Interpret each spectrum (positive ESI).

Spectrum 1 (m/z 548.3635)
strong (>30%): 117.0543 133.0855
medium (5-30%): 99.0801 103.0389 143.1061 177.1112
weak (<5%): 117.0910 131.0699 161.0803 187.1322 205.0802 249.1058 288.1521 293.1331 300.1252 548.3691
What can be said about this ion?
Small ions: 117.0543 C5H9O3+, 103.0389 C4H7O3+. Eluted at 4.0 min.

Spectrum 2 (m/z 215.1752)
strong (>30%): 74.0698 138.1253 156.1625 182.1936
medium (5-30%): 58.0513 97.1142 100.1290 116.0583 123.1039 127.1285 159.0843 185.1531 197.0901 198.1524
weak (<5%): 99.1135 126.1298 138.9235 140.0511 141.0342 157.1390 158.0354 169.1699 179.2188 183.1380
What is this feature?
Ion formula probably C11H23N2O2+. Some main peaks are unassigned, so the spectrum may be mixed. Eluted at 3.9 min.

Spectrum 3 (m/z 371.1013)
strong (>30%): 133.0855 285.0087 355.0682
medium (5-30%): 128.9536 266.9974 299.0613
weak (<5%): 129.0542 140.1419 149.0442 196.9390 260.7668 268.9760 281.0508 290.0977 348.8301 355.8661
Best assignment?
Reads as siloxane background ion. A better scan would help confirm this. Eluted at 3.6 min.

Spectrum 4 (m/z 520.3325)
strong (>30%): 133.0855 [C6H13O3+ (*CCOCCOCCO)]
medium (5-30%): 177.1115 [C8H17O4+ (*CCOCCOCCOCCO)]
weak (<5%): 131.0698 [C6H11O3+]
What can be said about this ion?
[M+NH4]+ of C22H46O12, probably undecaethylene glycol, OCCOCCOCCOCCOCCOCCOCCOCCOCCOCCOCCO. Likely class: Organooxygen compounds. Eluted at 3.8 min.
Ranked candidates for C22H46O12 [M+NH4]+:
  undecaethylene glycol, OCCOCCOCCOCCOCCOCCOCCOCCOCCOCCOCCO (0.87)
  something else (0.13)

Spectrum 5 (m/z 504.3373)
strong (>30%): 117.0542 [C5H9O3+] 133.0855 [C6H13O3+]
medium (5-30%): 99.0803 [C6H11O+] 103.0388 [C4H7O3+] 143.1061 [C8H15O2+] 149.0440 [C5H9O5+] 161.0803 [C7H13O4+] 177.1114 [C8H17O4+] 230.0625 356.1655
weak (<5%): 100.1118 108.0445 131.0699 187.1323 [C10H19O3+] 345.9747
What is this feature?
Ion C22H50NO11+, likely [M+NH4]+ of C22H46O11; structure open. Likely class: Organooxygen compounds. Eluted at 3.9 min.
Ranked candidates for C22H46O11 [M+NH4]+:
  OCCOCCOCCOCCOCCCCOCCOCCOCCOCCOCCO (0.05)
  CCOCCOCCOCCOCCOCCOCCOCCOCCOCCOCCO (0.05)
  CCCCOC(O)COCCOCCOCCOCCOCCOCCOCCOCCO (0.04)
  something else (0.86)

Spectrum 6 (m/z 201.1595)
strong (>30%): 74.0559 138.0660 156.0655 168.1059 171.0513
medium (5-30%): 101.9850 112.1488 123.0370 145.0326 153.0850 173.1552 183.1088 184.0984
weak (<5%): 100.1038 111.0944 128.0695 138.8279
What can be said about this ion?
Ion formula probably C10H21N2O2+. A better scan would help confirm this. Some main peaks are unassigned, so the spectrum may be mixed. Eluted at 3.9 min.

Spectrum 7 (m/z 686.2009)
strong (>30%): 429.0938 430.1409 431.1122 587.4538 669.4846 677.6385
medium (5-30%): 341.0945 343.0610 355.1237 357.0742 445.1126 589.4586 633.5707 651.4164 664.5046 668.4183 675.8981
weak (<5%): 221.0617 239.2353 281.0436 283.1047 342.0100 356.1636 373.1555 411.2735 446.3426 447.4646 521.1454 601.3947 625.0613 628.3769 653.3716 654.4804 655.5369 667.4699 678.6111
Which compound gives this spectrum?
Reads as siloxane background ion. A better scan would help confirm this. Eluted at 3.7 min.

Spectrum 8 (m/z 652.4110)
strong (>30%): 133.0855 [C6H13O3+ (*CCOCCOCCO)]
medium (5-30%): 131.0697 [C6H11O3+] 177.1113 [C8H17O4+ (*CCOCCOCCOCCO)]
weak (<5%): 117.0906 175.0959 221.1374
Identity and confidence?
[M+NH4]+ of C28H58O15, probably HO-PEG14-OH, OCCOCCOCCOCCOCCOCCOCCOCCOCCOCCOCCOCCOCCOCCO. Likely class: Organooxygen compounds. Eluted at 3.8 min.
Ranked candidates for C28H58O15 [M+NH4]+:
  HO-PEG14-OH, OCCOCCOCCOCCOCCOCCOCCOCCOCCOCCOCCOCCOCCOCCO (0.82)
  something else (0.18)

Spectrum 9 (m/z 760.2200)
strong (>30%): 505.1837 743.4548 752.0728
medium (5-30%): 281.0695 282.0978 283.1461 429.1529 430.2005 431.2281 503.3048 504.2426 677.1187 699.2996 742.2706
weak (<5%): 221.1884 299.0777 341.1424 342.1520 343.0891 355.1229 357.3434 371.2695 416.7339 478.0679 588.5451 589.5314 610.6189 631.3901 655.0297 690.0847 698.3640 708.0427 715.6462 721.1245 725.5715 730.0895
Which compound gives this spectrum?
Reads as siloxane background ion. A better scan would help confirm this. Eluted at 3.7 min.

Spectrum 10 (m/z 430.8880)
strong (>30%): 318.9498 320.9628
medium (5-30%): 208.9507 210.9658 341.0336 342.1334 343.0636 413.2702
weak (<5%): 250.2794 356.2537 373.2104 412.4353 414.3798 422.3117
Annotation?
Reads as inorganic or metal-containing ion. A better scan would help confirm this. Eluted at 3.7 min.

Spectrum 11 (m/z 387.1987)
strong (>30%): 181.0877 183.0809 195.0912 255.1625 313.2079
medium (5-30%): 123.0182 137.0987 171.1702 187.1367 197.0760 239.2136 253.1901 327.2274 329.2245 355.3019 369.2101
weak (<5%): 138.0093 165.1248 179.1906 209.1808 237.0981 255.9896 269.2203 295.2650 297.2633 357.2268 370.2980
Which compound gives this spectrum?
Ion formula probably C17H32NaO8+. A better scan would help confirm this. Some main peaks are unassigned, so the spectrum may be mixed. Eluted at 4.1 min.

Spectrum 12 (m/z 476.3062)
strong (>30%): 133.0856 [C6H13O3+ (*CCOCCOCCO)]
medium (5-30%): 177.1116 [C8H17O4+ (*CCOCCOCCOCCO)] 459.2785 [C20H43O11+ (NH3 lost)]
weak (<5%): 131.0699 175.0961 221.1376
What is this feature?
[M+NH4]+ of C20H42O11, probably decaethylene glycol, OCCOCCOCCOCCOCCOCCOCCOCCOCCOCCO. Likely class: Organooxygen compounds. Eluted at 3.8 min.
Ranked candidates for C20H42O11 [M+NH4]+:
  decaethylene glycol, OCCOCCOCCOCCOCCOCCOCCOCCOCCOCCO (0.87)
  something else (0.13)

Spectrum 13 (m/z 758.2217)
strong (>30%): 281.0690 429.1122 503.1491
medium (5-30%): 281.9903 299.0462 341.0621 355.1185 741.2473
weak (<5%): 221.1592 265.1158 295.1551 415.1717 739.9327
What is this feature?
Reads as siloxane background ion. A better scan would help confirm this. Eluted at 3.5 min.

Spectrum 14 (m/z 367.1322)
strong (>30%): 160.0422 [C6H10NO2S+] 217.0635
medium (5-30%): 90.0549 [C3H8NO2+] 114.0369 [C5H8NS+] 116.0704 [C5H10NO2+] 176.0701 [C10H10NO2+] 200.0369 [C8H10NO3S+] 208.0962 [C11H14NO3+] 220.0420 [C11H10NO2S+] 232.0630 [C9H14NO4S+] 234.0575 [C12H12NO2S+] 317.0947 [C16H17N2O3S+ (CH6O2 lost)] 335.1052 [C16H19N2O4S+ (CH4O lost)]
weak (<5%): 91.0541 172.0421 203.0809 [C11H11N2O2+] 367.1335 [C17H23N2O5S+ precursor]
What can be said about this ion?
Tentatively COC(=O)C(NC(=O)Cc1ccccc1)C1NC(C(=O)O)C(C)(C)S1 or a related isomer (C17H22N2O5S, [M+H]+). Likely class: Carboxylic acids and derivatives. Eluted at 3.8 min.
Ranked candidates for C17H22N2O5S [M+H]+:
  COC(=O)C(NC(=O)Cc1ccccc1)C1NC(C(=O)O)C(C)(C)S1 (0.42)
  something else (0.58)

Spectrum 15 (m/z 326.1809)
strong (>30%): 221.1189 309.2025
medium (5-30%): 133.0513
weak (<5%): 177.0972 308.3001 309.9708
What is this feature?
Ion formula C13H28NO8+; adduct and structure open. A better scan would help confirm this. Some main peaks are unassigned, so the spectrum may be mixed. Eluted at 4.1 min.

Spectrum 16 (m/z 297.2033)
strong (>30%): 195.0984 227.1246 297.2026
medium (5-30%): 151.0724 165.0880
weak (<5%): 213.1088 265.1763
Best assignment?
Tentative formulas, best first: C15H30NaO4+ (96% of fragment height). Eluted at 3.9 min.

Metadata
Organism or sample type: Homo sapiens
MS platform: LTQ Orbitrap Velos
Material: primary lung fibroblasts
Time: 0 h
Treatment: mock infection (control)
Method: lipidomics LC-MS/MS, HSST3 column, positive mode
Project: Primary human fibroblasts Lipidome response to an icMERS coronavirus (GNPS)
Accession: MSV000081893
